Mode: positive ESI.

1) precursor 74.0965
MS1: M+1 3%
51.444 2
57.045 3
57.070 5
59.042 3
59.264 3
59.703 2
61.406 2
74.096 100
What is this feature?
Composition C4H12N+; not identified further. RT = 29.5 min CE 53.

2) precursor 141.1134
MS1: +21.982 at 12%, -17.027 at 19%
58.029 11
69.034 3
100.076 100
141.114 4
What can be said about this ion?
Tentative composition C6H13N4+. RT = 29.5 min CE 53.

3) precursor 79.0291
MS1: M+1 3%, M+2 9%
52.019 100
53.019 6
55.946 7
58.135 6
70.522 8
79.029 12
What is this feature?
C4H3N2+; most likely C4H2N2 as [M+H]+. No structure assigned. Estimated probability 0.77. RT = 29.6 min CE 53.
Structure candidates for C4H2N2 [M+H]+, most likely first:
  fumaronitrile, N#CC=CC#N: 13%
  something else: 87%
Peaks:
  52.019 C3H2N+ loss of HCN
  79.029 C4H3N2+ precursor

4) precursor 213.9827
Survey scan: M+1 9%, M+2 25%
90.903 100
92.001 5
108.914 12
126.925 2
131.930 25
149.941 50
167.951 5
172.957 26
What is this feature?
Likely inorganic or metal-containing ion. Estimated probability 0.80. RT = 29.5 min CE 53.

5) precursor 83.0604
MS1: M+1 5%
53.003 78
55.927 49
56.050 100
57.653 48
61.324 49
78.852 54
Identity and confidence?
C4H7N2+; most likely C4H6N2 as [M+H]+. No structure assigned. Some main peaks are unassigned, so the spectrum may be mixed. RT = 29.6 min CE 53.

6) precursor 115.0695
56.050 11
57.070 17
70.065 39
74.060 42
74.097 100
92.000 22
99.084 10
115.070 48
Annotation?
Tentative composition C4H8N3O+. The selected precursor is its M+1 isotope peak. RT = 29.5 min CE 53.

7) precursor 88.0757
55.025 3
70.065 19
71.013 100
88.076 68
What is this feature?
C4H10NO+; most likely C4H9NO as [M+H]+. No structure assigned. The spectrum may be mixed. RT = 29.5 min CE 53.

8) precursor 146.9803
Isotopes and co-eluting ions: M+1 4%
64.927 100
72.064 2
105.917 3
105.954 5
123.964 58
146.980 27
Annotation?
Likely inorganic or metal-containing ion. Estimated probability 0.80. RT = 29.6 min CE 53.

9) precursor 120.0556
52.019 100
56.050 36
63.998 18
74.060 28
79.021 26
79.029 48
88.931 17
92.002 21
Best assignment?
Composition C6H6N3+; not identified further. A better scan would help confirm this. Estimated probability 0.98. The spectrum may be mixed. RT = 29.5 min CE 53.
Peaks:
  52.019 C3H2N+ loss of C3H4N2
  79.029 C4H3N2+ loss of C2H3N

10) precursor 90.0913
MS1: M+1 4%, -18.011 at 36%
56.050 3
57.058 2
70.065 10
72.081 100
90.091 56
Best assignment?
[M+H]+ of C4H11NO, probably Dimethylethanolamine, CN(C)CCO. Class: Organonitrogen compounds. Estimated probability 0.77. RT = 29.6 min CE 53.
Structure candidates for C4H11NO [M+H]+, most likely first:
  Dimethylethanolamine, CN(C)CCO: 77%
  something else: 23%
Peaks:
  72.081 C4H10N+ loss of H2O
  90.091 C4H12NO+ precursor

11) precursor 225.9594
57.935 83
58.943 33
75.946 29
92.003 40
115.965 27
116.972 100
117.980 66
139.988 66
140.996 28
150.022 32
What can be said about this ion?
Likely inorganic or metal-containing ion. Estimated probability 0.80. RT = 29.5 min CE 53.

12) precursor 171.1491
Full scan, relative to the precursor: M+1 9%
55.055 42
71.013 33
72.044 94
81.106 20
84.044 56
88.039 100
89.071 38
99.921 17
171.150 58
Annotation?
C9H19N2O+; most likely C9H18N2O as [M+H]+. No structure assigned. A better scan would help confirm this. Estimated probability 0.80. RT = 29.5 min CE 53.
Structure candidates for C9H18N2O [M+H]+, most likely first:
  3-Cyclohexyl-1,1-dimethylurea, CN(C)C(=O)NC1CCCCC1: 31%
  N,N,4,4,6-pentamethyl-5,6-dihydro-1,3-oxazin-2-amine, CC1CC(C)(C)N=C(N(C)C)O1: 3%
  something else: 66%
Peaks:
  55.055 C4H7+
  72.044 C3H6NO+ loss of C6H13N
  84.044 C4H6NO+ loss of C5H13N
  89.071 C3H9N2O+ loss of C6H10
  171.150 C9H19N2O+ precursor

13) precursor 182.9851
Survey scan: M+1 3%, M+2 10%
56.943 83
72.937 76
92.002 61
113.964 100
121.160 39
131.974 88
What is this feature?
Likely inorganic or metal-containing ion. Estimated probability 0.80. RT = 29.6 min CE 53.

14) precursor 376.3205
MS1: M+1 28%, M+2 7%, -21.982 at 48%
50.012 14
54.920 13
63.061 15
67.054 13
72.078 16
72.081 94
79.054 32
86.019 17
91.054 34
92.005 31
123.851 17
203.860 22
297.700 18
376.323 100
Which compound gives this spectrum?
C24H42NO2+; most likely C24H41NO2 as [M+H]+. No structure assigned. A better scan would help confirm this. Estimated probability 0.87. RT = 29.5 min CE 53.
Structure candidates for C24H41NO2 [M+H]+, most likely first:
  CCCCCC=CCC=CCC=CCC=CCCCC(=O)OCCN(C)C: 44%
  CCCCCCC#CC1CCCC1CC=CCCCC(=O)OCCN(C)C: 13%
  N-(4-hydroxybutyl)icosa-5,8,11,14-tetraenamide, CCCCCC=CCC=CCC=CCC=CCCCC(=O)NCCCCO: 6%
  something else: 37%
Peaks:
  67.054 C5H7+
  72.081 C4H10N+
  79.054 C6H7+
  91.054 C7H7+
  376.323 C24H42NO2+ precursor

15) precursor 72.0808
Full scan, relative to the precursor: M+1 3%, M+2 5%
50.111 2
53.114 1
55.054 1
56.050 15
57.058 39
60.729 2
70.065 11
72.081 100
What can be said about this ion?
Composition C4H10N+; not identified further. Estimated probability 1.00. RT = 29.5 min CE 53.
Peaks:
  56.050 C3H6N+ loss of CH4
  72.081 C4H10N+ precursor

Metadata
Mass spectrometer: Thermo Q Exactive Orbitrap
Preparation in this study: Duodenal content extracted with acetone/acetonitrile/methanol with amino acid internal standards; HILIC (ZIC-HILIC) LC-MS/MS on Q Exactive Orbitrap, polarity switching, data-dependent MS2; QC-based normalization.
Sample metadata: run type: pooled QC; material: Duodenum; chromatography: HILIC; Merck SeQuant ZIC-HILIC (150 x 2.1 mm, 5 µm); sample source: Quality Control
Title: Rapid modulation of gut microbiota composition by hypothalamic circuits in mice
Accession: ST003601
